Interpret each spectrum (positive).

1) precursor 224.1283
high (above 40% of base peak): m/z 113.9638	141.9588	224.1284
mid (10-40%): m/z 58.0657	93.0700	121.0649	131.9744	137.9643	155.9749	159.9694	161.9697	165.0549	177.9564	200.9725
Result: Composition C12H18NO3+; not identified further. A better scan would help confirm this. Much of the strong signal is not assigned to this ion. tR 8.4 min.

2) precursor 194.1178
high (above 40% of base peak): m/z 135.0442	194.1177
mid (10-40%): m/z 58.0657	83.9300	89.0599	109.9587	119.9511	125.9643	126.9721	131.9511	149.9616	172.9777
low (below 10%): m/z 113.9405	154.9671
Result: Composition C11H16NO2+; not identified further. A better scan would help confirm this. tR 8.4 min.

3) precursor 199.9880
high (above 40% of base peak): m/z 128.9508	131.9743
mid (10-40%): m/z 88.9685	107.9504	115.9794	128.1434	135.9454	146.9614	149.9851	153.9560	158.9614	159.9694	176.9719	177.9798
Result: Likely inorganic or metal-containing ion. (p = 0.80). tR 8.4 min.

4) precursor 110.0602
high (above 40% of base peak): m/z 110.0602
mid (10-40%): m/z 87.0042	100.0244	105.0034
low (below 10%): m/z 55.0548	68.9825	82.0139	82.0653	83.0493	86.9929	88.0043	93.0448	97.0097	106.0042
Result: Composition C6H8NO+; not identified further. May be an in-source fragment. tR 8.5 min.

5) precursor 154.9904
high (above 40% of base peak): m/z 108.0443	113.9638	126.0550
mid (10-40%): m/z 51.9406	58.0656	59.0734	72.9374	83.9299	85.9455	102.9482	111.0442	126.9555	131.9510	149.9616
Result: Likely inorganic or metal-containing ion. (p = 0.80). tR 8.5 min.

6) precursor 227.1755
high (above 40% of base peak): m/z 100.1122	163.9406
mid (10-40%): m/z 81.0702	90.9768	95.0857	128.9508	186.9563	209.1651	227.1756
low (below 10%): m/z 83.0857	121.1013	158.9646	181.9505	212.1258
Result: Best ion formula, uncertain: C12H23N2O2+. (p = 0.81). tR 8.5 min.
Chance of each structure for C12H22N2O2 [M+H]+: 0.42 1,8-diazacyclotetradecane-2,7-dione, O=C1CCCCC(=O)NCCCCCCN1; 0.58 other
Assigned peaks: 81.0702 = C6H9+; 83.0857 = C6H11+; 95.0857 = C7H11+; 100.1122 = C6H14N+; 121.1013 = C9H13+; 209.1651 = C12H21N2O+; 227.1756 = C12H23N2O2+ (precursor)

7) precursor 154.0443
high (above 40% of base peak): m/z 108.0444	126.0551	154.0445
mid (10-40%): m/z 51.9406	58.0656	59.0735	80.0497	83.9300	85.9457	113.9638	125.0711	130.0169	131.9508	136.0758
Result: Low-mass fragments fit 80.0497 C5H6N+. tR 8.5 min.

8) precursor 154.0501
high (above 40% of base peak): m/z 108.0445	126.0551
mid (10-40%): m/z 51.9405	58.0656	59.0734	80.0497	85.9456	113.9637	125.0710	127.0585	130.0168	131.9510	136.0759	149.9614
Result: Mass differences fit CO to 126.0551, CH2O2 to 108.0445, C2H2O3 to 80.0497. Low-mass fragments fit 126.0551 C6H8NO2+, 108.0445 C6H6NO+, 80.0497 C5H6N+. tR 8.5 min.

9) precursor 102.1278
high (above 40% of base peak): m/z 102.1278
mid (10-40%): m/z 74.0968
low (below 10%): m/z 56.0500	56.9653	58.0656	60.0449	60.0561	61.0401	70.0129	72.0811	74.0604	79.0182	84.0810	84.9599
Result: Likely formula C6H15N ([M+H]+, ion C6H16N+). tR 8.5 min.

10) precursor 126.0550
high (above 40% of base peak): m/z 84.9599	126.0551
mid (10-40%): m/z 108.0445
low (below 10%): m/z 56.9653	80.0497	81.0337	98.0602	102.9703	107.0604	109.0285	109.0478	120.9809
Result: Likely formula C6H7NO2 ([M+H]+, ion C6H8NO2+). tR 8.5 min.

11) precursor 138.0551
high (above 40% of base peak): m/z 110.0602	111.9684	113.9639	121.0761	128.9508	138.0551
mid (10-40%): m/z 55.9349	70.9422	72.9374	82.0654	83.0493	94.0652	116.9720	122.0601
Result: Best ion formula, uncertain: C7H8NO2+. tR 8.6 min.

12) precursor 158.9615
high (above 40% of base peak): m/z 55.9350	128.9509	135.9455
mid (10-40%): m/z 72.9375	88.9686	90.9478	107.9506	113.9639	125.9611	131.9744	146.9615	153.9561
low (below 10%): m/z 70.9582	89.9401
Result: Likely inorganic or metal-containing ion. (p = 0.80). tR 8.6 min.

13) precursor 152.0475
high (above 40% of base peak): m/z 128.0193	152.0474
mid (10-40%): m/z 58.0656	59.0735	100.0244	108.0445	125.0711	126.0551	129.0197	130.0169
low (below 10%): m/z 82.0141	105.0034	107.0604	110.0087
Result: Best ion formula, uncertain: C6H11KNO+. This ion alone may not settle the call. Much of the strong signal is not assigned to this ion. tR 8.6 min.

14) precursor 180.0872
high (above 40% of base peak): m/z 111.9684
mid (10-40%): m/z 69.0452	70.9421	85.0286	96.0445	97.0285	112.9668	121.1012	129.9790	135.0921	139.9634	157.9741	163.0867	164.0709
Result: Best ion formula, uncertain: C6H14NO5+. A better scan would help confirm this. Much of the strong signal is not assigned to this ion. tR 8.6 min.

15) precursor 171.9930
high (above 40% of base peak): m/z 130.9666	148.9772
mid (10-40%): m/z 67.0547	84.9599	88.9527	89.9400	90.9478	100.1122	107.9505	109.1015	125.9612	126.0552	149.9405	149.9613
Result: Probably not a sample metabolite as such: iron adduct ion, FeC4H8N2O2+. A better scan would help confirm this. (p = 0.93). tR 8.7 min.

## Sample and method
Organism: Homo sapiens
Acquired on: Q Exactive
Study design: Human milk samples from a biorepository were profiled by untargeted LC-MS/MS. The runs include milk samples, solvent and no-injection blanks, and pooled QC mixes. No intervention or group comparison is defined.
Run details: material: human milk
